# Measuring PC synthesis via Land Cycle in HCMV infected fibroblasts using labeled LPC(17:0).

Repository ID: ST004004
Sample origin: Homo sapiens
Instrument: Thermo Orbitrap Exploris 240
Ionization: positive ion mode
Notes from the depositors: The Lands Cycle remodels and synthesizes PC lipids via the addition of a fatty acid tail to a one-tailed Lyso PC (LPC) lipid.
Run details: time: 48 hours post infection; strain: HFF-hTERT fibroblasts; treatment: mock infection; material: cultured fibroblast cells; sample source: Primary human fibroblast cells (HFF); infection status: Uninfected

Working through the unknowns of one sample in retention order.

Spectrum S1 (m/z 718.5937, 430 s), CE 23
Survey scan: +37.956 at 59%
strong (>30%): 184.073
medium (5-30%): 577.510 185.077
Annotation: [M+H]+ of SM 35:1;O2, C40H81N2O6P. What was isolated is the M+1 isotope of that ion.

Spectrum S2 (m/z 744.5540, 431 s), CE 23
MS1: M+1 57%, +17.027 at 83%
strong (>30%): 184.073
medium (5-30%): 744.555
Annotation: C41H79NO8P+; most likely C41H78NO8P as [M+H]+. No structure assigned. Class: Glycerophospholipids.
Peak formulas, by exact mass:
  m/z 744.555 C41H79NO8P+ precursor
  m/z 184.073 C5H15NO4P+

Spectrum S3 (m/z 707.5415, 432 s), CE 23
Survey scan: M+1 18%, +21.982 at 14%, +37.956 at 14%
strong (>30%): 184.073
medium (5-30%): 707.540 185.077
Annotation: Probably PC 30:0, C38H76NO8P, as [M+H]+. What was isolated is the M+1 isotope of that ion.

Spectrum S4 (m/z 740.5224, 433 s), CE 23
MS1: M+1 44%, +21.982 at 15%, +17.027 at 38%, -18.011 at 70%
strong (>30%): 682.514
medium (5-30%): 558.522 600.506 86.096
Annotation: Ion formula probably C41H75NO8P+. The call may need more than this one scan.

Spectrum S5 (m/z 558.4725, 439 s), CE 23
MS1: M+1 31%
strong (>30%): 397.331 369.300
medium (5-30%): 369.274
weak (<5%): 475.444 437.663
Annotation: Ion formula probably C32H64NO6+.
Peak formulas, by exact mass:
  m/z 397.331 C24H45O4+
  m/z 369.300 C22H41O4+

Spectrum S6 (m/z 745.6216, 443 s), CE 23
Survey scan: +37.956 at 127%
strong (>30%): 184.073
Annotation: C42H86N2O6P+; most likely C42H85N2O6P as [M+H]+. No structure assigned. This scan alone may not settle the call.
Peak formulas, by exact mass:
  m/z 184.073 C5H15NO4P+

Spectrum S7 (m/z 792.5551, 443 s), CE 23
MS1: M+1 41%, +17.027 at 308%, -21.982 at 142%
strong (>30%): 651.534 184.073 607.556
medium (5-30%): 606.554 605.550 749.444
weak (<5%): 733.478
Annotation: Composition C45H79NO8P+; not identified further. Class: Glycerophospholipids. This scan alone may not settle the call.
Peak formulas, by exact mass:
  m/z 733.478 C42H70O8P+ (loss of C3H9N)
  m/z 651.534 C43H71O4+
  m/z 605.550 C39H73O4+
  m/z 184.073 C5H15NO4P+

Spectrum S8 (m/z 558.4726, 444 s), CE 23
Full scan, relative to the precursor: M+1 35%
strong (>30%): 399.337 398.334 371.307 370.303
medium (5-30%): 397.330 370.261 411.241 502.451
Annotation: Ion formula probably C32H64NO6+. Much of the strong signal is not assigned to this ion.

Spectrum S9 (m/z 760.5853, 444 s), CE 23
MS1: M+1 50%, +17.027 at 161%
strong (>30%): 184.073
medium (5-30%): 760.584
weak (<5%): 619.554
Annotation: C42H83NO8P+; most likely C42H82NO8P as [M+H]+. No structure assigned. Class: Glycerophospholipids.
Peak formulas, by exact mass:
  m/z 760.584 C42H83NO8P+ precursor
  m/z 184.073 C5H15NO4P+

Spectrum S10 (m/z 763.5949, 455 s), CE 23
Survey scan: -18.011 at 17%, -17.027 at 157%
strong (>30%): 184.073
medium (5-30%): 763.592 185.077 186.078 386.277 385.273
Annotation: Ion formula probably C41H84N2O8P+.
Peak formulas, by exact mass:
  m/z 763.592 C41H84N2O8P+ precursor
  m/z 385.273 C25H37O3+
  m/z 184.073 C5H15NO4P+

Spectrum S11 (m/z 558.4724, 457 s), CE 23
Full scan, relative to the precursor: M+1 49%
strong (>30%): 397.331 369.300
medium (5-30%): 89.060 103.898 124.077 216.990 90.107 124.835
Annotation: Ion formula probably C32H64NO6+.
Peak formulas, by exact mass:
  m/z 397.331 C24H45O4+
  m/z 369.300 C22H41O4+

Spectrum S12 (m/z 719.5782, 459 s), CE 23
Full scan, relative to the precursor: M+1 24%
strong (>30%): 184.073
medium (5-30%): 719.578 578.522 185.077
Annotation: Probably PC O-32:1, C40H80NO7P, as [M+H]+. What was isolated is the M+1 isotope of that ion.

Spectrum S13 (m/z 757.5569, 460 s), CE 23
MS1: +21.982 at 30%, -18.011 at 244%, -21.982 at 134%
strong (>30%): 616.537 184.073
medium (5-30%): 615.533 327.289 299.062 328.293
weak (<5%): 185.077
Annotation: Composition C42H79NO8P+; not identified further. What was isolated is the M+1 isotope of that ion.

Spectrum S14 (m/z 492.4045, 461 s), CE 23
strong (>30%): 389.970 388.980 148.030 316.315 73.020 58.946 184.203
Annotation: Ion formula probably C30H54NO4+. This scan alone may not settle the call. Much of the strong signal is not assigned to this ion.

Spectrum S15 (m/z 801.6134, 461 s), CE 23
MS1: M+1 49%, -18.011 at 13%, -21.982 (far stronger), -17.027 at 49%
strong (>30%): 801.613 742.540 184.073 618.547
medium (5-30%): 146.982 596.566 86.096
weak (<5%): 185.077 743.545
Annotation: Losses from the precursor: C3H9N to 742.540.

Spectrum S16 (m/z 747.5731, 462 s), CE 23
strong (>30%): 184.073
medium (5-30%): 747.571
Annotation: [M+H]+ of PC 33:1, C41H80NO8P. What was isolated is the M+1 isotope of that ion. The spectrum may be mixed.

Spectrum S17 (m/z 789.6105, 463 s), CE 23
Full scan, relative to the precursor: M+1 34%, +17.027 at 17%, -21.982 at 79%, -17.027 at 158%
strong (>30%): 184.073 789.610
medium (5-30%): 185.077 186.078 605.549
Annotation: Ion formula probably C43H86N2O8P+.
Peak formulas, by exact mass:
  m/z 789.610 C43H86N2O8P+ precursor
  m/z 605.549 C39H73O4+
  m/z 184.073 C5H15NO4P+

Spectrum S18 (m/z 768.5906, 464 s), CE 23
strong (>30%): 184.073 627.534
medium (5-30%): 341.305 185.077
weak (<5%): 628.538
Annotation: Ion formula probably C44H83NO7P+. Class: Glycerophospholipids. The spectrum may be mixed.
Peak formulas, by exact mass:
  m/z 627.534 C41H71O4+
  m/z 341.305 C21H41O3+
  m/z 184.073 C5H15NO4P+

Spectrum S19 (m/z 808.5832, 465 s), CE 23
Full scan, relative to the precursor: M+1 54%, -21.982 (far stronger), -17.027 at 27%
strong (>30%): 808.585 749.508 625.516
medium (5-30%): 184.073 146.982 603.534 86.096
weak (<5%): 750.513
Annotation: Ion formula probably C44H84NNaO8P+. Class: Glycerophospholipids.
Peak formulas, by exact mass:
  m/z 808.585 C44H84NNaO8P+ precursor
  m/z 749.508 C41H75NaO8P+ (loss of C3H9N)
  m/z 146.982 C2H5NaO4P+
  m/z 86.096 C5H12N+

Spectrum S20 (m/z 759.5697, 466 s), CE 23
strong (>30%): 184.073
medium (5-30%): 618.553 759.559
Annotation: Composition C42H81NO8P+; not identified further. Class: Glycerophospholipids. What was isolated is the M+1 isotope of that ion. The spectrum may be mixed.

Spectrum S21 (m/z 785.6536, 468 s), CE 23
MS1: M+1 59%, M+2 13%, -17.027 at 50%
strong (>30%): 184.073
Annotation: Probably SM 40:2;O2, C45H89N2O6P, as [M+H]+. This scan alone may not settle the call.
Peak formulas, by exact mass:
  m/z 184.073 C5H15NO4P+

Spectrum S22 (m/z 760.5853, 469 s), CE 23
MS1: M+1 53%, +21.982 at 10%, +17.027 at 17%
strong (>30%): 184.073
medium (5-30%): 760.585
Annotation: C42H83NO8P+; most likely C42H82NO8P as [M+H]+. No structure assigned. Class: Glycerophospholipids.
Peak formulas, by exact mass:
  m/z 760.585 C42H83NO8P+ precursor
  m/z 184.073 C5H15NO4P+

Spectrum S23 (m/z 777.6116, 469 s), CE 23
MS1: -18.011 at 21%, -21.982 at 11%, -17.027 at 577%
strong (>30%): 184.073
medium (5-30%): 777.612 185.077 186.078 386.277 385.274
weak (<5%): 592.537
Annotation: A weak lead: PC 34:1, C42H82NO8P, [M+NH4]+. This ion alone may not settle the call.
Peak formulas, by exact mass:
  m/z 777.612 C42H86N2O8P+ precursor
  m/z 385.274 C25H37O3+
  m/z 184.073 C5H15NO4P+

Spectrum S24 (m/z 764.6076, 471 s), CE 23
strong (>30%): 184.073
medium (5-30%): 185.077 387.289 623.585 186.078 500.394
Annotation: Ion formula probably C42H85NO8P+. What was isolated is the M+2 isotope of that ion. The spectrum may be mixed.

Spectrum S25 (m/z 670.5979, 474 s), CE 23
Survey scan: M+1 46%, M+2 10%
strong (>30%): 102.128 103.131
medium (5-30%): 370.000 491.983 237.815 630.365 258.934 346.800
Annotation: Ion formula probably C40H80NO6+. This scan alone may not settle the call.
Peak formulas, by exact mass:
  m/z 102.128 C6H16N+
